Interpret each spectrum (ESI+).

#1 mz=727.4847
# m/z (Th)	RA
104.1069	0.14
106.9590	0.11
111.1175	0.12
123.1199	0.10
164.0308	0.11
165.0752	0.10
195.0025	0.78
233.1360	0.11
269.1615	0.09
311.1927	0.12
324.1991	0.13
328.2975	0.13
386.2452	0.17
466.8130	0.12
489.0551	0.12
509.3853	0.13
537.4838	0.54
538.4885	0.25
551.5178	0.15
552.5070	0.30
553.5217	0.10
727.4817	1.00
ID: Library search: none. No confident formula. Low-mass fragments fit 111.1175 C8H15+, 104.1069 C5H14NO+. Commonly read as 104.1069 (choline), though other structures fit. Retention time: 481 s.

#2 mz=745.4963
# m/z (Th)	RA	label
109.1045	0.11
176.9956	0.13
189.1386	0.09
195.0025	1.00	C3H9NaO6P+
196.0020	0.09
197.0054	0.09
200.8519	0.08
203.1793	0.13	C15H23+
306.9795	0.07
356.1752	0.08
365.3414	0.09	C24H45O2+
430.2275	0.08
499.1082	0.07
533.0412	0.08
551.5212	0.12
552.5185	0.15
577.4995	0.10	C33H69O7+
612.3101	0.13
623.0198	0.10
695.1493	0.08
727.9379	0.07
742.0804	0.08
ID: Best ion formula, uncertain: C38H75NaO10P+. Retention time: 436 s.

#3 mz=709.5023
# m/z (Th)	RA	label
95.0926	0.06
123.1143	0.06
183.9191	0.07
184.1153	0.07
230.0864	0.05
299.2523	0.12
304.9510	0.05
328.0709	0.08
361.2379	0.07	C22H33O4+
374.9834	0.06
422.1524	0.09
425.3498	0.05
437.0374	0.06
519.2946	0.06
530.9922	0.06
537.4880	1.00	C34H65O4+
537.6083	0.06
538.4927	0.27
539.4957	0.06
591.5441	0.07
627.0125	0.06
692.6044	0.06
ID: Ion C37H74O10P+, likely [M+H]+ of C37H73O10P; structure open. Likely class: Glycerophospholipids. Retention time: 434 s.

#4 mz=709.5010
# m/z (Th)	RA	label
95.0934	0.13
110.1030	0.11
149.0234	0.08	C8H5O3+
180.0896	0.10
211.2054	0.10	C14H27O+
225.2206	0.08	C15H29O+
255.0090	0.09
286.2468	0.09
299.2547	0.07
300.2597	0.14
313.2711	0.14	C19H37O3+
327.0826	0.09	C11H20O9P+
328.2645	0.07
360.1789	0.11
438.3354	0.08
529.1543	0.07
537.4889	1.00	C34H65O4+
538.4955	0.26
587.1440	0.06
597.4691	0.07	C35H65O7+
603.5644	0.15
701.4750	0.07
ID: Ion C37H74O10P+, likely [M+H]+ of C37H73O10P; structure open. Likely class: Glycerophospholipids. Retention time: 432 s.

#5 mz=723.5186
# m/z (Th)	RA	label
95.0948	0.14
123.1189	0.36
298.2709	0.12
299.2504	0.12
313.2674	0.14
354.0630	0.22
372.2438	0.12
400.7504	0.14
413.3213	0.13
503.1973	0.15
537.4772	0.34
538.4815	0.17
545.4676	0.13	C32H66O4P+
549.4898	0.16	C35H65O4+
551.4431	0.20	C30H64O6P+
551.5016	1.00	C35H67O4+
552.5110	0.52
575.0417	0.13
579.5432	0.27
580.5262	0.13
581.5416	0.21
706.5005	0.12
ID: Ion C38H76O10P+, likely [M+H]+ of C38H75O10P; structure open. Likely class: Glycerophospholipids. Retention time: 454 s.

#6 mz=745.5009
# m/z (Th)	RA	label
126.0570	0.04
164.0329	0.06
193.1552	0.04	C11H22NaO+
195.0029	1.00	C3H9NaO6P+
196.0077	0.13
223.1199	0.06
234.9086	0.06
276.0952	0.04
299.2397	0.06
313.0243	0.04
385.1799	0.06
416.7116	0.04
521.3163	0.04	C24H51NaO8P+
551.5087	0.17
552.4979	0.17
579.3417	0.08
603.5316	0.07	C37H72NaO4+
605.5414	0.06
705.4874	0.06
741.4855	0.07
743.4746	0.05
745.4995	0.08	C38H75NaO10P+ precursor
ID: Ion C38H75NaO10P+, likely [M+Na]+ of C38H75O10P; structure open. Likely class: Glycerophospholipids. Retention time: 502 s.

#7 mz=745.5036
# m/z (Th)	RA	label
117.0688	0.05	C9H9+
175.1463	0.04
194.9729	0.07
195.0036	1.00
239.2286	0.06
350.2316	0.04
398.7308	0.05
551.4946	0.14
577.4856	0.04	C36H65O5+
591.5068	0.06	C34H72O5P+
659.2846	0.04
705.5495	0.04
ID: Best ion formula, uncertain: C38H75NaO10P+. Retention time: 500 s.

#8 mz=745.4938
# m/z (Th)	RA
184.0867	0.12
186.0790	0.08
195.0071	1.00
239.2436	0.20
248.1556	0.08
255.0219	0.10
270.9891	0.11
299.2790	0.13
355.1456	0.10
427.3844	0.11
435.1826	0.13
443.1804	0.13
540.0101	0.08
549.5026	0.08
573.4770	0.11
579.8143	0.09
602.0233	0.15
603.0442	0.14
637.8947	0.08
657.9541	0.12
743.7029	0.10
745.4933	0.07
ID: Best ion formula, uncertain: C38H75NaO10P+. Retention time: 409 s.

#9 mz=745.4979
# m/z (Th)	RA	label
137.0153	0.07
164.0135	0.10
194.9762	0.08
195.0018	1.00	C3H9NaO6P+
207.2091	0.10
239.2398	0.08
247.1774	0.06
269.2101	0.13
314.2687	0.06
334.1348	0.06
373.0484	0.07
394.3785	0.09
405.1143	0.09
469.2193	0.09
500.9394	0.10
551.5076	0.12
552.5298	0.13
555.0159	0.07
573.5001	0.09	C34H70O4P+
648.0213	0.10
727.4915	0.10	C38H73NaO9P+ (loss of H2O)
745.4936	0.13	C38H75NaO10P+ precursor
ID: Best ion formula, uncertain: C38H75NaO10P+. Retention time: 436 s.

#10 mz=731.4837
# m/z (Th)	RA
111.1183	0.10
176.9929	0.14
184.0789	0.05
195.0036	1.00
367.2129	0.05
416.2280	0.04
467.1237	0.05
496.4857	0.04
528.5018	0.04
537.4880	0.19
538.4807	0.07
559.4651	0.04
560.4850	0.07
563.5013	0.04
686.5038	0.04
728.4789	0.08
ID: Best ion formula, uncertain: C37H73NaO10P+. Retention time: 465 s.

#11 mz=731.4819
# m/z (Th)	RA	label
123.1087	0.07
129.1043	0.09
173.1003	0.09
187.0771	0.07
195.0052	1.00
240.2488	0.10
261.0136	0.09
327.2956	0.10
346.9433	0.07
398.8422	0.06
415.2150	0.06
485.1194	0.06
495.1811	0.07
519.2637	0.08	C23H45NaO9P+
537.4969	0.16
538.4931	0.11
538.7231	0.08
563.5042	0.07
577.4924	0.06	C33H70O5P+
621.0262	0.07
687.8935	0.08
712.4303	0.06
ID: Best ion formula, uncertain: C37H73NaO10P+. Retention time: 434 s.

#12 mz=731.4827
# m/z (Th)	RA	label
95.0869	0.07
97.0999	0.11	C7H13+
111.1142	0.06
135.1207	0.06
149.0634	0.05
162.0118	0.07
191.0295	0.07
194.9594	0.09
195.0033	1.00
197.0083	0.10
239.2347	0.07	C16H31O+
275.0603	0.07
446.2083	0.06
533.2762	0.06
537.4879	0.23
538.4937	0.08
559.4670	0.15
577.5245	0.06
587.4926	0.06
727.4803	0.13
729.4660	0.06
731.4830	0.12	C37H73NaO10P+ precursor
ID: Best ion formula, uncertain: C37H73NaO10P+. Retention time: 464 s.

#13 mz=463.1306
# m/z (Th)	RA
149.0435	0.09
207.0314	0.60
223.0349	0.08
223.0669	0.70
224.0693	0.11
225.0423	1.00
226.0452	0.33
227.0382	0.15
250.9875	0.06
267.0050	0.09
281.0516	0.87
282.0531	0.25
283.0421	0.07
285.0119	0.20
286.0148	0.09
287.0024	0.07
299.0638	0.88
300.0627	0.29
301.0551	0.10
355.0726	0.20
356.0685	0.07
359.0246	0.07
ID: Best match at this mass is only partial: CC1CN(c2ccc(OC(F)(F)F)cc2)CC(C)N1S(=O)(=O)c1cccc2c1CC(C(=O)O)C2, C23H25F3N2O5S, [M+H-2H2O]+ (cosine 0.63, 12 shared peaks). No confident formula. Retention time: 430 s.

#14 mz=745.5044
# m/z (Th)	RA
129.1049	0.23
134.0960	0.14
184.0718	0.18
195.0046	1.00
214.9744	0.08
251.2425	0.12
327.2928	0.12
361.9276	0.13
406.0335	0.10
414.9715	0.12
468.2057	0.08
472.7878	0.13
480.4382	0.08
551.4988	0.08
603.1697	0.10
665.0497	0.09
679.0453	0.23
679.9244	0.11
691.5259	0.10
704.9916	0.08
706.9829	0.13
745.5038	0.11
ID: Best ion formula, uncertain: C38H75NaO10P+. This scan alone may not settle the call. Retention time: 409 s.

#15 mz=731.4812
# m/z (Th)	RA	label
176.9970	0.07
195.0037	1.00
195.0485	0.08	C6H11O7+
196.0043	0.13
207.1372	0.05	C13H19O2+
256.9064	0.05
262.2405	0.07
449.1766	0.06
450.3387	0.06
489.2675	0.08
530.2312	0.05
537.4889	0.05	C34H65O4+
549.4854	0.06
558.0199	0.06
562.9589	0.06
563.5061	0.05	C36H67O4+
579.4795	0.05
614.9865	0.06
630.9019	0.05
684.2536	0.05
712.5071	0.04
731.4767	0.17	C37H73NaO10P+ precursor
ID: Best ion formula, uncertain: C37H73NaO10P+. Retention time: 421 s.

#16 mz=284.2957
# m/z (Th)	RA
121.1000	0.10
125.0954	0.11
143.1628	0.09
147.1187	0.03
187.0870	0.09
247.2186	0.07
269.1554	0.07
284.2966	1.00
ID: Best ion formula, uncertain: C18H38NO+. Retention time: 469 s.

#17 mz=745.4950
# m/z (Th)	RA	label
141.0791	0.11
164.0122	0.12
184.0733	0.17
194.9689	0.13	C4H4O7P+
195.0032	1.00
205.1977	0.14
218.1051	0.15
299.8705	0.16
361.2231	0.12
402.1971	0.12
413.6870	0.12
415.1736	0.17	C16H32O10P+
437.6845	0.12
525.0756	0.12
551.5070	0.22
552.4973	0.12
553.5130	0.13
558.0101	0.11
577.5294	0.14	C34H74O4P+
605.5170	0.13
686.3448	0.11
745.4918	0.26	C38H75NaO10P+ precursor
ID: Best ion formula, uncertain: C38H75NaO10P+. Retention time: 461 s.

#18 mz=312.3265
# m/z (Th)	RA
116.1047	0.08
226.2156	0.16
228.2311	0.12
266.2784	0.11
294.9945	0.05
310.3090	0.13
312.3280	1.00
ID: Best ion formula, uncertain: C20H42NO+. Retention time: 503 s.

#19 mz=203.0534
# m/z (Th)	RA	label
97.0129	0.19
125.0054	0.19	C6H5OS+ (loss of C6H6)
127.0005	0.09
157.1018	0.10
171.0294	0.10
179.1119	0.07
184.0312	0.05
185.0444	0.47
186.0480	1.00
187.0582	0.12
187.1624	0.06
188.0338	0.09
203.0549	0.14
ID: Likely Diphenylsulfoxide, [O-][S+](c1ccccc1)c1ccccc1 (C12H10OS, [M+H]+). Likely class: Benzene and substituted derivatives. This scan alone may not settle the call. Retention time: 249 s.
Structure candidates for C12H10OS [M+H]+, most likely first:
Diphenylsulfoxide, [O-][S+](c1ccccc1)c1ccccc1 0.71
not listed 0.29

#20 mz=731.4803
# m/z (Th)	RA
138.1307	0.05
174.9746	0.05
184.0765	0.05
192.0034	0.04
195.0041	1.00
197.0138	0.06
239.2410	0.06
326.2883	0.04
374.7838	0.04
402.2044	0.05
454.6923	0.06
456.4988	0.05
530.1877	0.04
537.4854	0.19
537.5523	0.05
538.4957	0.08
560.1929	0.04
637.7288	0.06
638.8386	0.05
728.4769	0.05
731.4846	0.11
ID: Best ion formula, uncertain: C37H73NaO10P+. Retention time: 432 s.

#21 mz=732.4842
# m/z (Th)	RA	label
111.1176	0.05	C8H15+
184.0698	0.07
193.0766	0.06
195.0040	1.00	C5H8O6P+
196.0072	0.10
209.1158	0.04	C12H17O3+
291.2416	0.04
385.3150	0.08
537.4789	0.20
538.4833	0.08
567.1992	0.04
593.5331	0.05
594.5507	0.04
688.5623	0.05
728.4606	0.04
728.5094	0.06
729.4915	0.15
732.4877	0.05	C38H71NO10P+ precursor
ID: Best ion formula, uncertain: C38H71NO10P+. This scan alone may not settle the call. Retention time: 498 s.

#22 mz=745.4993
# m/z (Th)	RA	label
95.0860	0.14	C7H11+
112.1133	0.09
187.1559	0.15
195.0047	1.00
196.0077	0.07
207.9983	0.09
233.0367	0.09
245.0757	0.11
335.9409	0.14
347.7787	0.07
379.0889	0.10
408.9824	0.07
420.8667	0.07
473.2302	0.07	C21H39NaO8P+
475.0582	0.08
522.2853	0.07
551.4984	0.13
596.0577	0.07
639.9662	0.09
644.0315	0.11
705.9872	0.12
706.9798	0.08
ID: Ion C38H75NaO10P+, likely [M+Na]+ of C38H75O10P; structure open. Likely class: Glycerophospholipids. Retention time: 411 s.

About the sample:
Instrument: maXis
Study design: Fungus gardens of the ant Trachymyrmex septentrionalis were extracted and profiled by LC-MS/MS for metabolomics. Samples are numbered fungus garden extracts with no explicit treatment groups, alongside methanol blanks and standard mixes.
Method: C18 UHPLC, maXis Q-TOF ESI
Run type: blank
Project: 20180213 NSF FGA metadata MassIVE
